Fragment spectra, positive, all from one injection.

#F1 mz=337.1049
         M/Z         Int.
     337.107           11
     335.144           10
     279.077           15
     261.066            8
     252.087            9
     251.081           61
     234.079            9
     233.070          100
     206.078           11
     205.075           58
Tentative composition C18H18NaO5+. This ion alone may not settle the call. Much of the strong signal is not assigned to this ion. Observed at 321 s.

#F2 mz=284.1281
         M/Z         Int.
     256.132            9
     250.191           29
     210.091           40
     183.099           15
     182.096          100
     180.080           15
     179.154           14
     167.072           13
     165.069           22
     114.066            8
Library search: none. Formula candidates: C17H18NO3+ 0.55. Assuming C17H18NO3+: assigned ions: 256.132 C16H18NO2+, 210.091 C14H12NO+, 182.096 C13H12N+, 180.080 C13H10N+, 165.069 C13H9+. Observed at 316 s.

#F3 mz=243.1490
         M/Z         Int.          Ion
     243.149          100  precursor
     215.154            5 C14H19N2+ (CO lost)
     187.085            4
     186.078            8 C11H10N2O+•
     145.077            3
     118.065           36     C8H8N+
     117.058            5    C8H7N+•
      98.097            3    C6H12N+
      91.055           14      C7H7+
      81.071            5
Likely formula C15H18N2O ([M+H]+, ion C15H19N2O+). A better scan would help confirm this. Observed at 376 s.
Chance of each structure for C15H18N2O [M+H]+: 5-benzylidene-3-butyl-2-methylimidazol-4-one, CCCCN1C(=O)C(=Cc2ccccc2)N=C1C: 0.25; not listed: 0.75

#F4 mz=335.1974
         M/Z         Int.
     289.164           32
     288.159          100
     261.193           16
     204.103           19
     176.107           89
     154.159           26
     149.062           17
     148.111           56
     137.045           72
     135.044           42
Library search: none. No formula scored well. Small ions: 154.159 C10H20N+. Observed at 358 s.

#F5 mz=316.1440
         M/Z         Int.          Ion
     316.145           42  precursor
     298.184           12
     272.127            9
     245.107            9 C17H13N2+ (C3H5NO lost)
     226.094           11
     225.089          100 C13H11N3O+•
     201.054           10
     194.191           15
     157.075           13   C10H9N2+
     149.058           22  C7H7N3O+•
Tentative composition C20H18N3O+. Observed at 334 s.

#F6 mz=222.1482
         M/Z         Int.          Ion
     222.148           53  precursor
     204.138           82 C13H18NO+ (H2O lost)
     165.076           14
     160.075           13 C10H10NO+ (C3H10O lost)
     148.073           23
     147.068          100   C9H9NO+•
     146.061           14
     138.079            8
     134.058           11
     133.052           15   C8H7NO+•
Tentative composition C13H20NO2+. This spectrum alone may not be enough to confirm it. Observed at 354 s.

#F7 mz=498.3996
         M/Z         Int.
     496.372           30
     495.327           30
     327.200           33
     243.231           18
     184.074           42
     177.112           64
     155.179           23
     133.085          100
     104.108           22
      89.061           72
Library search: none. No formula scored well. Small ions: 155.179 C11H23+, 104.108 C5H14NO+. Observed at 449 s.

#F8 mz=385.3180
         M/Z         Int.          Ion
     385.318          100  precursor
     368.292           32 C20H38N3O3+ (NH3 lost)
     326.270           26 C19H36NO3+ (CH5N3 lost)
     200.202            6  C12H26NO+
     187.126            7
     186.124           74 C8H16N3O2+
     158.091           10
     144.101           20  C7H14NO2+
     115.087            7  C5H11N2O+
     112.087           11   C5H10N3+
[M+H]+ of C20H40N4O3; probably Ethyl lauroyl arginate, CCCCCCCCCCCC(=O)NC(CCCN=C(N)N)C(=O)OCC or a near isomer. Likely class: Carboxylic acids and derivatives. Observed at 369 s.
Chance of each structure for C20H40N4O3 [M+H]+: Ethyl lauroyl arginate, CCCCCCCCCCCC(=O)NC(CCCN=C(N)N)C(=O)OCC: 0.79; not listed: 0.21

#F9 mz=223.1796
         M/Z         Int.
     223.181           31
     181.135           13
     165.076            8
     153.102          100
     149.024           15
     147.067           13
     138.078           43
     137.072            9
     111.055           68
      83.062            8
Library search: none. Formula candidates: C13H23N2O+ 0.20. Small ions: 153.102 C8H13N2O+, 111.055 C5H7N2O+. Observed at 350 s.

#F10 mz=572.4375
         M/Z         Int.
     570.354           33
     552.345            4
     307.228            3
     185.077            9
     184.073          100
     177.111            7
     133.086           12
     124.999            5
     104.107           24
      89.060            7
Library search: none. No formula scored well. Small ions: 133.086 C6H13O3+, 104.107 C5H14NO+, 89.060 C4H9O2+. Observed at 427 s.

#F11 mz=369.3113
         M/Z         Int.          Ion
     369.312          100  precursor
     367.202            5
     352.297            9
     351.302           34
     333.290           28 C21H37N2O+ (2 H2O lost)
     321.291           11 C20H37N2O+ (CH4O2 lost)
     305.295            7 C20H37N2+ (CH2O2 + H2O lost)
     292.285           14
     291.279           53 C19H35N2+ (C2H6O3 lost)
     277.264           19 C18H33N2+ (C3H8O3 lost)
Likely formula C21H40N2O3 ([M+H]+, ion C21H41N2O3+). Observed at 374 s.

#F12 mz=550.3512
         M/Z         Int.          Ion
     550.354            7  precursor
     548.385            9
     548.339            6
     547.380           13
     547.325            6
     367.318            4
     185.077            6
     184.072          100 C5H15NO4P+
     124.999            4
     104.107            3
Tentative composition C27H53NO8P+. Observed at 446 s.

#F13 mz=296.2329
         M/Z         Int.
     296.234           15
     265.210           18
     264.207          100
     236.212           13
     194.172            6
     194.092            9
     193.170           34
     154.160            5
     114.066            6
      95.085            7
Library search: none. Formula candidates: C16H30N3O2+ 0.32. Precursor loses CH4O to 264.207, C2H4O2 to 236.212. Small ions: 95.085 C7H11+. Observed at 334 s.

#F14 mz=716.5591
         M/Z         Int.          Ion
     575.540            9  C38H71O3+
     364.260           19 C22H36O4+•
     354.307           16
     353.303          100
     340.294           10
     339.288           38  C21H39O3+
     279.268           34   C19H35O+
     261.260            9
     184.073           64 C5H15NO4P+
      97.101           13     C7H13+
Ion formula C40H79NO7P+; adduct and structure open. Likely class: Glycerophospholipids. Observed at 559 s.

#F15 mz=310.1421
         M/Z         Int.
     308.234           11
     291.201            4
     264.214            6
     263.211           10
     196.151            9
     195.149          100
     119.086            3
Ion formula C17H21NNaO3+; adduct and structure open. This ion alone may not settle the call. Much of the strong signal is not assigned to this ion. Observed at 359 s.

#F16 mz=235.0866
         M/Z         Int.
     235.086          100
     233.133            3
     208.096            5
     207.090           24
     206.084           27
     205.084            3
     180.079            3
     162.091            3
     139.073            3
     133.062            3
Tentative composition C15H11N2O+. This spectrum alone may not be enough to confirm it. Observed at 319 s.

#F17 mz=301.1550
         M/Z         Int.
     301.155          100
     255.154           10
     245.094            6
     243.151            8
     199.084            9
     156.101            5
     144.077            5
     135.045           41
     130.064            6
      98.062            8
Tentative composition C17H21N2O3+. Observed at 374 s.

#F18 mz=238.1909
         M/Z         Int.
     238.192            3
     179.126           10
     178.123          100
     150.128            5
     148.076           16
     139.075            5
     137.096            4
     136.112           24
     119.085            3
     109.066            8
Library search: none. Formula candidates: C13H24N3O+ 0.23. Small ions: 136.112 C9H14N+. Observed at 324 s.

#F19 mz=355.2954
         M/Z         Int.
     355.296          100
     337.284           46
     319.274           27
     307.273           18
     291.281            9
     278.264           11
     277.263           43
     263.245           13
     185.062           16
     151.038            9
Ion formula C20H39N2O3+; adduct and structure open. Observed at 357 s.

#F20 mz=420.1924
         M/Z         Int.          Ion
     420.191           25  precursor
     406.175           21
     405.169          100 C23H23N3O4+•
     402.181           23 C24H24N3O3+ (H2O lost)
     387.158           28 C23H21N3O3+•
     361.171           17
     360.171           98 C22H22N3O2+ (C2H4O2 lost)
     346.150           16
     345.144           40
     344.143           20
Likely formula C24H25N3O4 ([M+H]+, ion C24H26N3O4+). Observed at 370 s.

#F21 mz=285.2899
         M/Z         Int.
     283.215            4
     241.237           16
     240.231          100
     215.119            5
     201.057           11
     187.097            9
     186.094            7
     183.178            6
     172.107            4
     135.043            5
Tentative composition C17H37N2O+. Observed at 349 s.

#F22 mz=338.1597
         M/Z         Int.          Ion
     336.188            5
     264.121           12
     233.072            6
     199.088           10
     190.089           11
     181.075            4
     137.046            3
     121.083            8
     121.063            3
     120.081          100    C8H10N+
Tentative composition C17H24NO6+. Observed at 325 s.

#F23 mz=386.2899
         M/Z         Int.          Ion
     386.290          100  precursor
     183.175           30   C12H23O+
     165.163           33    C12H21+
     144.102           11  C7H14NO2+
     123.117           12     C9H15+
     109.101           50     C8H13+
      97.101            8     C7H13+
      95.086           43     C7H11+
      83.086            7     C6H11+
      81.071            7      C6H9+
Likely formula C21H39NO5 ([M+H]+, ion C21H40NO5+). Observed at 353 s.

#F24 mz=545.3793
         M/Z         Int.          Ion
     545.378            7  precursor
     384.333            6
     383.327           28 C22H43N2O3+
     367.324            5
     366.318           27
     365.316          100 C22H41N2O2+
     335.304           13
Tentative composition C28H53N2O8+. Observed at 370 s.
Chance of each structure for C28H52N2O8 [M+H]+: CCCCCCCCCCCCCCC(O)C(O)C(COC1OC(CO)C(O)C(O)C1O)c1ncc(C)[nH]1: 0.10; CCCCCCCCCCCCCCC(O)C(O)C(COC1OC(CO)C(O)C(O)C1O)c1cc(C)[nH]n1: 0.05; not listed: 0.85

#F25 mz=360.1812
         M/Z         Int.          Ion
     358.185            4
     243.108            3
     235.153           14
     234.149          100 C14H20NO2+
     192.101            8 C11H14NO2+
     191.091           12   C8H15O5+
     163.071            4
     127.038            6    C6H7O3+
Tentative composition C20H26NO5+. This spectrum alone may not be enough to confirm it. Observed at 329 s.

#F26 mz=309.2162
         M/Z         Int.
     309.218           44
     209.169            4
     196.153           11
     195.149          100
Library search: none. Formula candidates: C17H29N2O3+ 0.30. Observed at 382 s.

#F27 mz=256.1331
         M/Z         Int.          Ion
     256.133            6  precursor
     228.100            7
     183.099           11
     182.096          100 C13H12N+ (C3H6O2 lost)
     181.088            7
     180.080           26 C13H10N+ (C3H8O2 lost)
     167.072           10
     166.073            6
     165.069           25
     115.055            7      C9H7+
Tentative composition C16H18NO2+. This spectrum alone may not be enough to confirm it. Observed at 317 s.

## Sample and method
Source given for the study: food metagenome
Instrument: maXis
Study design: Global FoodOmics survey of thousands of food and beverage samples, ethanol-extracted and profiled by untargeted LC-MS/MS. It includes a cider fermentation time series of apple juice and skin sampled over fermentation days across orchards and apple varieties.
Material: food
Extract: ethanol-water
Method: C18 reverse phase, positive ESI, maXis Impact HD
Data set: GFOP - Food - Plate1-26;28
